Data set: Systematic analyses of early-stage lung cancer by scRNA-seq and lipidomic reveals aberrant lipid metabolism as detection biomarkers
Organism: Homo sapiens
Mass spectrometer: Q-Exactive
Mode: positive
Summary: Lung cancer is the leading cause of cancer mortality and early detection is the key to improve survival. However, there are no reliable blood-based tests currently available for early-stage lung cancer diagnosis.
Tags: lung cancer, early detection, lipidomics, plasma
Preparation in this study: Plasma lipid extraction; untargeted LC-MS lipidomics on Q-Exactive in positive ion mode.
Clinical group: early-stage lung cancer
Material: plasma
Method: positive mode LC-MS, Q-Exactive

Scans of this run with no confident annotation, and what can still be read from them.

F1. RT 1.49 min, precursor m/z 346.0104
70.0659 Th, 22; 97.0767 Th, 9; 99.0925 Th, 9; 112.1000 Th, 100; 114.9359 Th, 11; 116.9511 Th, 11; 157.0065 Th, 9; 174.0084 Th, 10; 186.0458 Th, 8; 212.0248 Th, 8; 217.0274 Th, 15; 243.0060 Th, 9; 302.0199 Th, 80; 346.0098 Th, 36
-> By mass alone: 99.0925 C5H11N2+, 97.0767 C5H9N2+, 70.0659 C4H8N+. Often a marker: 70.0659 (proline immonium); isomers are possible. Formula: undetermined. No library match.

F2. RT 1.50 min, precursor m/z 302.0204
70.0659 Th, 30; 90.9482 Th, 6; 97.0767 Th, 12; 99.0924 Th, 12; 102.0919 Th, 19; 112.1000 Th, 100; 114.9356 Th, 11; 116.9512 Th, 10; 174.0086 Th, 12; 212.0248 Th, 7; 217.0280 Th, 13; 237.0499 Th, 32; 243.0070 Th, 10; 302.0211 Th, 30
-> By mass alone: 99.0924 C5H11N2+, 97.0767 C5H9N2+, 70.0659 C4H8N+. Often a marker: 70.0659 (proline immonium); isomers are possible. Formula: undetermined. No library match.

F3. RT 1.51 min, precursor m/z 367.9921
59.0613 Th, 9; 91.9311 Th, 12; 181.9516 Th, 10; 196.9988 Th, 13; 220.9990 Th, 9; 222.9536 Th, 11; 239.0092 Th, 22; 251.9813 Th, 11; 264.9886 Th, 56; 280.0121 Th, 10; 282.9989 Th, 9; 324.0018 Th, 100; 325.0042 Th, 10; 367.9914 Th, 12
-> Reads as iron adduct ion (FeC9H14NO11+).

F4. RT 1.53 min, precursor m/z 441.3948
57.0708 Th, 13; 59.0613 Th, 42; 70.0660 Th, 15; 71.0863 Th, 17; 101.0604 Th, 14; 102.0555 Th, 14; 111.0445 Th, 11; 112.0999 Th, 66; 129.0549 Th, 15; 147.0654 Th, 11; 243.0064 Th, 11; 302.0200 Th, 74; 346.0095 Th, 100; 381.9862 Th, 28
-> By mass alone: 102.0555 C4H8NO2+, 71.0863 C5H11+, 70.0660 C4H8N+, 59.0613 C2H7N2+, 57.0708 C4H9+. Formula: undetermined. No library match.

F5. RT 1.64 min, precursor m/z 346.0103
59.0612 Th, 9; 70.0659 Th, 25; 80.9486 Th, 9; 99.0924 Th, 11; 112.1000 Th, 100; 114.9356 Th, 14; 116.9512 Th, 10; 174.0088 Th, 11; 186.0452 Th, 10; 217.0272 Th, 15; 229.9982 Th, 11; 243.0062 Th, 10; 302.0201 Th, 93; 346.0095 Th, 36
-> Neutral losses: CO2 to 302.0201. By mass alone: 99.0924 C5H11N2+, 70.0659 C4H8N+, 59.0612 C2H7N2+. Often a marker: 70.0659 (proline immonium); isomers are possible. Formula: undetermined. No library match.

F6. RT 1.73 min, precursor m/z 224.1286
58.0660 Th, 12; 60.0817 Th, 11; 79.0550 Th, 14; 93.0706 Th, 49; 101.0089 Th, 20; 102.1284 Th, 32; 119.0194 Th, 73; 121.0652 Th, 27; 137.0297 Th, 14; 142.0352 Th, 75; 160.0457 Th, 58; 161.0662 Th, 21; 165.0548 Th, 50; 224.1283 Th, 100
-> Best ion formula, uncertain: C12H18NO3+. A better scan would help confirm this.

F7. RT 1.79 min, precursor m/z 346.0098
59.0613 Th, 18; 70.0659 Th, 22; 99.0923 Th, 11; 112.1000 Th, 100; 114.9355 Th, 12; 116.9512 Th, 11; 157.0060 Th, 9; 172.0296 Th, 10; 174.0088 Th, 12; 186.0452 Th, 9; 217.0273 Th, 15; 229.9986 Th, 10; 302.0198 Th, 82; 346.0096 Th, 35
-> Reads as iron adduct ion (FeC10H14N2O8+).

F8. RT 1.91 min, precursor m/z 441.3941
57.0709 Th, 35 C4H9+; 59.0613 Th, 100; 70.0660 Th, 6; 71.0863 Th, 34 C5H11+; 83.0501 Th, 8 C5H7O+; 85.1020 Th, 34 C6H13+; 88.1128 Th, 80; 91.9319 Th, 14; 101.0605 Th, 41 C5H9O2+; 102.1283 Th, 20; 111.0445 Th, 32 C6H7O2+; 129.0547 Th, 41 C6H9O3+; 132.1023 Th, 9; 147.0655 Th, 31 C6H11O4+
-> C27H53O4+; most likely C27H52O4 as [M+H]+. No structure assigned. Class: Fatty Acyls.
Candidates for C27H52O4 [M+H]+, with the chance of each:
  CCCCCCCCCCCCCOC(=O)CCCCC(=O)OCCCCCCCC (in silico) (14%)
  something else (86%)

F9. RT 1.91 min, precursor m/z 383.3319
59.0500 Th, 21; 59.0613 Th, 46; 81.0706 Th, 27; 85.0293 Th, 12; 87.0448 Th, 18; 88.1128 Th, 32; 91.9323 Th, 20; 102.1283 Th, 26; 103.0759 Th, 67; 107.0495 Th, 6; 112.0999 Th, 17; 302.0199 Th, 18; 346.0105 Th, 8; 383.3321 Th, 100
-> Best ion formula, uncertain: C27H43O+. This spectrum alone may not be enough to confirm it. Much of the strong signal is not assigned to this ion.

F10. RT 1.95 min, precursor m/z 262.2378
70.0659 Th, 7 C4H8N+; 71.0865 Th, 2 C5H11+; 88.0764 Th, 15 C4H10NO+; 102.0919 Th, 10 C5H12NO+; 142.0354 Th, 1; 160.0457 Th, 4; 200.2012 Th, 50 C12H26NO+ (loss of C2H6O2); 201.2043 Th, 4; 203.1069 Th, 3; 244.2283 Th, 3 C14H30NO2+ (loss of H2O); 245.1167 Th, 1; 262.2380 Th, 100 C14H32NO3+ precursor
-> [M+H]+ of C14H31NO3; best candidate, uncertain: 2-[2-(2-hydroxyethoxy)ethyl-octylamino]ethanol, CCCCCCCCN(CCO)CCOCCO. Class: Organonitrogen compounds.
Candidates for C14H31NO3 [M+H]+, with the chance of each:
  2-[2-(2-hydroxyethoxy)ethyl-octylamino]ethanol, CCCCCCCCN(CCO)CCOCCO (70%)
  something else (30%)

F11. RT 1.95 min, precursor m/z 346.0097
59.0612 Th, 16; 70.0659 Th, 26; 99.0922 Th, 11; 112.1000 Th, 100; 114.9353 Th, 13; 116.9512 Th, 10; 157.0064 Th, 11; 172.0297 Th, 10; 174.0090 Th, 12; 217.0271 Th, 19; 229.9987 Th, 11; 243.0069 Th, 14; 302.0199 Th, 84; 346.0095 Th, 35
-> Neutral losses: CO2 to 302.0199. By mass alone: 99.0922 C5H11N2+, 70.0659 C4H8N+, 59.0612 C2H7N2+. Often a marker: 70.0659 (proline immonium); isomers are possible. Formula: undetermined. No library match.

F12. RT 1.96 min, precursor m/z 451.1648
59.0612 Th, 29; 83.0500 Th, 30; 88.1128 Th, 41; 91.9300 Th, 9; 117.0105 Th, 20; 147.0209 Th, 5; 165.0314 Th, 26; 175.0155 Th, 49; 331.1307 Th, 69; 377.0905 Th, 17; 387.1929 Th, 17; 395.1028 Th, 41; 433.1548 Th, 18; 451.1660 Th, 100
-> Neutral losses: H2O to 433.1548, C4H8 to 395.1028. By mass alone: 88.1128 C5H14N+, 59.0612 C2H7N2+. Formula candidates: C23H24ClN6O2+ 0.31; C21H28N2O7P+ 0.22. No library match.

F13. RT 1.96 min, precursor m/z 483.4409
55.0551 Th, 9 C4H7+; 57.0708 Th, 86 C4H9+; 59.0613 Th, 56; 71.0863 Th, 91 C5H11+; 85.1020 Th, 83 C6H13+; 88.1128 Th, 100; 91.9301 Th, 11; 101.0605 Th, 67 C5H9O2+; 111.0444 Th, 32 C6H7O2+; 129.0551 Th, 51 C6H9O3+; 147.0651 Th, 31 C6H11O4+; 189.0310 Th, 12; 245.0939 Th, 24; 297.2425 Th, 15 C18H33O3+
-> C30H59O4+; most likely C30H58O4 as [M+H]+. No structure assigned. Class: Fatty Acyls.
Candidates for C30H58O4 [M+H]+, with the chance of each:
  bis(10-methylundecyl) hexanedioate, CC(C)CCCCCCCCCOC(=O)CCCCC(=O)OCCCCCCCCCC(C)C (24%)
  didodecyl hexanedioate, CCCCCCCCCCCCOC(=O)CCCCC(=O)OCCCCCCCCCCCC (9%)
  bis(2-ethyldecyl) hexanedioate, CCCCCCCCC(CC)COC(=O)CCCCC(=O)OCC(CC)CCCCCCCC (5%)
  bis(2-butyloctyl) hexanedioate, CCCCCCC(CCCC)COC(=O)CCCCC(=O)OCC(CCCC)CCCCCC (4%)
  something else (58%)

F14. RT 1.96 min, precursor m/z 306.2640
83.0862 Th, 8 C6H11+; 84.9602 Th, 6; 91.9327 Th, 7; 113.0602 Th, 33 C6H9O2+; 114.0633 Th, 7; 149.0237 Th, 27; 199.9908 Th, 7; 200.2015 Th, 16 C12H26NO+; 222.8995 Th, 5; 240.9107 Th, 7; 240.9466 Th, 7; 244.2273 Th, 36 C14H30NO2+ (loss of C2H6O2); 247.0115 Th, 6; 306.2646 Th, 100 C16H36NO4+ precursor
-> C16H36NO4+; most likely C16H35NO4 as [M+H]+. No structure assigned.
Candidates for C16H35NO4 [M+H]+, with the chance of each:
  2-[2-[2-(2-hydroxyethoxy)ethyl-octylamino]ethoxy]ethanol, CCCCCCCCN(CCOCCO)CCOCCO (32%)
  OCCCCCCCCCCN(CCO)CCOCCO (in silico) (4%)
  something else (64%)

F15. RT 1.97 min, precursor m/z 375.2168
59.0613 Th, 90; 88.1129 Th, 61; 121.0653 Th, 24 C8H9O+; 135.0806 Th, 63 C9H11O+; 161.0963 Th, 100 C11H13O+; 185.0964 Th, 51 C13H13O+; 187.1130 Th, 31 C13H15O+; 211.1116 Th, 33 C15H15O+; 251.1439 Th, 31; 253.1590 Th, 49 C18H21O+; 321.1847 Th, 35 C22H25O2+ (loss of 3 H2O); 339.1971 Th, 29 C22H27O3+ (loss of 2 H2O); 357.2063 Th, 72 C22H29O4+ (loss of H2O); 375.2177 Th, 23 C22H31O5+ precursor
-> [M+H]+ of C22H30O5; best candidate, uncertain: methylprednisolone, CC1CC2C(C(O)CC3(C)C2CCC3(O)C(=O)CO)C2(C)C=CC(=O)C=C12. Class: Steroids and steroid derivatives.
Candidates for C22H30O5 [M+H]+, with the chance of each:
  methylprednisolone, CC1CC2C(C(O)CC3(C)C2CCC3(O)C(=O)CO)C2(C)C=CC(=O)C=C12 (57%)
  C=C1CC2(C)C(=CC1=O)CCC1C2C(O)CC2(C)C1CCC2(O)C(=O)CO (9%)
  CC1=CC(=O)C=C2CCC3C(C(O)CC4(C)C3CCC4(O)C(=O)CO)C12C (5%)
  something else (29%)

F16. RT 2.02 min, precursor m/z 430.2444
59.0613 Th, 3; 81.0707 Th, 13 C6H9+; 84.0815 Th, 11 C5H10N+ tetrahydropyridinium (piperidine type); 88.1129 Th, 3; 99.0447 Th, 11 C5H7O2+; 102.0919 Th, 12 C5H12NO+; 115.0395 Th, 19 C5H7O3+ from *C(=O)CCC(=O)OC; 123.1172 Th, 29 C9H15+; 159.0655 Th, 36 C7H11O4+ from *CCOC(=O)CCC(=O)OC; 176.0920 Th, 4; 216.1234 Th, 100 C10H18NO4+; 217.1271 Th, 4; 242.1388 Th, 3; 430.2442 Th, 73 C21H36NO8+ precursor
-> [M+H]+ of C21H35NO8, probably COC(=O)CCC(=O)OCCN1C(C)(C)CC(OC(=O)CCC(=O)OC)CC1(C)C. Class: Carboxylic acids and derivatives.
Candidates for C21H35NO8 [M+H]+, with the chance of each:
  COC(=O)CCC(=O)OCCN1C(C)(C)CC(OC(=O)CCC(=O)OC)CC1(C)C (78%)
  something else (22%)

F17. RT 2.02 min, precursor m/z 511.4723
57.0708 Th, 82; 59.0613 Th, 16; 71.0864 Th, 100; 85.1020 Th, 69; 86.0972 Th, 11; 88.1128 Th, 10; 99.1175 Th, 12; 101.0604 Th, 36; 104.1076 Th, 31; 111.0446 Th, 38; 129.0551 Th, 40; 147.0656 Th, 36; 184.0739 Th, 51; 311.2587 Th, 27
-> By mass alone: 104.1076 C5H14NO+, 99.1175 C7H15+, 88.1128 C5H14N+, 86.0972 C5H12N+, 85.1020 C6H13+, 71.0864 C5H11+, 59.0613 C2H7N2+, 57.0708 C4H9+. Often a marker: 104.1076 (choline); isomers are possible. Formula: undetermined. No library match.

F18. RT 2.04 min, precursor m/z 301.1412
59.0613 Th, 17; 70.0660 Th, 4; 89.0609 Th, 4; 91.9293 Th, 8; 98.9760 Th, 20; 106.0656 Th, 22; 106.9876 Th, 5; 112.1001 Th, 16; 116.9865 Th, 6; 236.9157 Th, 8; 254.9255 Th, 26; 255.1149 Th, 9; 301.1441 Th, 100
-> By mass alone: 106.0656 C7H8N+, 89.0609 C4H9O2+, 70.0660 C4H8N+, 59.0613 C2H7N2+. Often a marker: 89.0609 (polyethylene glycol unit), 70.0660 (proline immonium); isomers are possible. Formula: undetermined. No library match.

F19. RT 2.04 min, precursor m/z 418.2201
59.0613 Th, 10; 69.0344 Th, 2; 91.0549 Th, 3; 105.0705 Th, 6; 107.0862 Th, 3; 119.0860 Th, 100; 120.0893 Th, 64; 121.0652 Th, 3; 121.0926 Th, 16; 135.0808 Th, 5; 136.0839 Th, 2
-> By mass alone: 119.0860 C9H11+, 105.0705 C8H9+, 59.0613 C2H7N2+. Formula: undetermined. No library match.

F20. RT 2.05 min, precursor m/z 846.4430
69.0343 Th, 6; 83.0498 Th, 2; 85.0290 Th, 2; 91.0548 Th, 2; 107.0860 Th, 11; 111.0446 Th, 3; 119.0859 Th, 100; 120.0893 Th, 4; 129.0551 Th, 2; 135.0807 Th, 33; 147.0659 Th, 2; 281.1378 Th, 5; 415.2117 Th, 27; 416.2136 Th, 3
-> By mass alone: 119.0859 C9H11+, 107.0860 C8H11+. Formula: undetermined. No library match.

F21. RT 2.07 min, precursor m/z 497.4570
57.0708 Th, 74 C4H9+; 59.0613 Th, 19; 71.0864 Th, 88 C5H11+; 83.0611 Th, 15; 85.1019 Th, 64 C6H13+; 88.1130 Th, 9; 101.0603 Th, 42 C5H9O2+; 111.0446 Th, 48 C6H7O2+; 129.0551 Th, 52 C6H9O3+; 147.0654 Th, 41 C6H11O4+; 297.2421 Th, 18 C18H33O3+; 311.2580 Th, 15 C19H35O3+; 437.1943 Th, 100; 438.1968 Th, 24
-> Best ion formula, uncertain: C31H61O4+. Class: Fatty Acyls.

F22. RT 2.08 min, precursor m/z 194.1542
58.0661 Th, 7 C3H8N+; 67.0550 Th, 2 C5H7+; 89.0604 Th, 3; 91.0551 Th, 1 C7H7+; 91.9299 Th, 2; 93.0705 Th, 2 C7H9+; 107.0496 Th, 2 C7H7O+ (loss of C5H13N); 107.0862 Th, 15 C8H11+ (loss of C4H9NO); 135.0444 Th, 25; 135.0806 Th, 12 C9H11O+ (loss of C3H9N); 135.1172 Th, 4 C10H15+ (loss of C2H5NO); 159.1169 Th, 5 C12H15+ (loss of H2O + NH3); 177.1270 Th, 2 C12H17O+ (loss of NH3); 194.1543 Th, 100 C12H20NO+ precursor
-> C12H20NO+; most likely C12H19NO as [M+H]+. No structure assigned.

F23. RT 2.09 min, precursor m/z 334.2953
70.0660 Th, 10 C4H8N+; 88.0765 Th, 5 C4H10NO+; 91.9311 Th, 2; 98.9751 Th, 1; 102.0923 Th, 2 C5H12NO+; 132.1025 Th, 7 C6H14NO2+; 146.1182 Th, 4 C7H16NO2+; 162.1137 Th, 1 C7H16NO3+; 184.2063 Th, 4 C12H26N+; 203.9913 Th, 1; 228.2327 Th, 16 C14H30NO+; 272.2590 Th, 29 C16H34NO2+ (loss of C2H6O2); 273.2621 Th, 5; 334.2957 Th, 100 C18H40NO4+ precursor
-> [M+H]+ of C18H39NO4; a weak lead is 2-[2-[decyl-[2-(2-hydroxyethoxy)ethyl]amino]ethoxy]ethanol, CCCCCCCCCCN(CCOCCO)CCOCCO or something close to it. Class: Organonitrogen compounds.
Candidates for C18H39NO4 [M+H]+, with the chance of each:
  2-[2-[decyl-[2-(2-hydroxyethoxy)ethyl]amino]ethoxy]ethanol, CCCCCCCCCCN(CCOCCO)CCOCCO (63%)
  something else (37%)

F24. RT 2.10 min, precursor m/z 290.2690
57.0708 Th, 2 C4H9+; 70.0660 Th, 6 C4H8N+; 88.0764 Th, 15 C4H10NO+; 102.0919 Th, 8 C5H12NO+; 118.0867 Th, 2; 184.1700 Th, 1; 184.2061 Th, 2 C12H26N+; 228.2324 Th, 45 C14H30NO+ (loss of C2H6O2); 229.2360 Th, 3; 272.2578 Th, 3 C16H34NO2+ (loss of H2O); 290.2694 Th, 100 C16H36NO3+ precursor
-> [M+H]+ of C16H35NO3; probably 2-[decyl-[2-(2-hydroxyethoxy)ethyl]amino]ethanol, CCCCCCCCCCN(CCO)CCOCCO or a near isomer.
Candidates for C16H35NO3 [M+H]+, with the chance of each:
  2-[decyl-[2-(2-hydroxyethoxy)ethyl]amino]ethanol, CCCCCCCCCCN(CCO)CCOCCO (72%)
  something else (28%)

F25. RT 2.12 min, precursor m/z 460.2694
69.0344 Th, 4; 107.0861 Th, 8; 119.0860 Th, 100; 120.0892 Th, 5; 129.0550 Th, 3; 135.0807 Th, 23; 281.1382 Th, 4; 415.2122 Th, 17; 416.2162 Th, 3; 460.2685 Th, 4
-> Neutral losses: C2H7N to 415.2122. Formula candidates: C26H38NO6+ 0.59. Assuming C26H38NO6+: assigned ions: 415.2122 C24H31O6+, 281.1382 C15H21O5+, 135.0807 C9H11O+, 119.0860 C9H11+, 107.0861 C8H11+, 69.0344 C4H5O+. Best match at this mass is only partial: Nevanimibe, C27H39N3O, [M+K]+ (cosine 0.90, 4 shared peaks).

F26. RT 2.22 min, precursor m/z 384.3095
57.0706 Th, 1 C4H9+; 59.0500 Th, 2 C3H7O+; 59.0612 Th, 2; 81.0705 Th, 3 C6H9+; 87.0447 Th, 1; 91.9289 Th, 2; 91.9350 Th, 1; 95.0862 Th, 1 C7H11+; 103.0760 Th, 14 C5H11O2+; 119.0492 Th, 1; 119.0860 Th, 6 C9H11+; 175.1329 Th, 1 C9H19O3+; 384.3084 Th, 100 C20H43NNaO4+ precursor
-> Best ion formula, uncertain: C20H43NNaO4+. This ion alone may not settle the call.

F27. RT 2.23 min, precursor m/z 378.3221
57.0707 Th, 2 C4H9+; 58.0660 Th, 4 C3H8N+; 86.0609 Th, 2 C4H8NO+; 89.0603 Th, 1; 91.9308 Th, 3; 97.0655 Th, 1; 129.0187 Th, 8; 132.1023 Th, 22 C6H14NO2+; 185.0812 Th, 5; 242.2479 Th, 2 C15H32NO+; 286.2745 Th, 38 C17H36NO2+ (loss of C3H8O3); 287.2771 Th, 4; 360.3108 Th, 2 C20H42NO4+ (loss of H2O); 378.3218 Th, 100 C20H44NO5+ precursor
-> C20H44NO5+; most likely C20H44NO5 as [M]+. No structure assigned. Class: Organonitrogen compounds.
Candidates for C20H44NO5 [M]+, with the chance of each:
  CCCCCCCCCCCC[N+](CCO)(CC(O)CO)CC(O)CO (in silico) (19%)
  something else (81%)

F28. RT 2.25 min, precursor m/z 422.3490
58.0660 Th, 2 C3H8N+; 59.0613 Th, 7; 72.0817 Th, 2 C4H10N+; 73.0291 Th, 2 C3H5O2+; 89.0606 Th, 8; 91.9283 Th, 4; 91.9341 Th, 6; 100.0762 Th, 3 C5H10NO+; 132.1026 Th, 9 C6H14NO2+; 176.1281 Th, 6 C8H18NO3+; 286.2729 Th, 17 C17H36NO2+; 330.3010 Th, 15 C19H40NO3+ (loss of C3H8O3); 415.8975 Th, 2; 422.3484 Th, 100 C22H48NO6+ precursor
-> Best ion formula, uncertain: C22H48NO6+.

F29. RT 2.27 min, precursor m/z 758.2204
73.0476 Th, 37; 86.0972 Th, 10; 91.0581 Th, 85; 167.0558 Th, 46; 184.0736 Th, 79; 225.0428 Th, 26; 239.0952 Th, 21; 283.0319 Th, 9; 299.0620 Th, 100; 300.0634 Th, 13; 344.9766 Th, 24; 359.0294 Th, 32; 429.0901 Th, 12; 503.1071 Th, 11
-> Likely siloxane background ion.
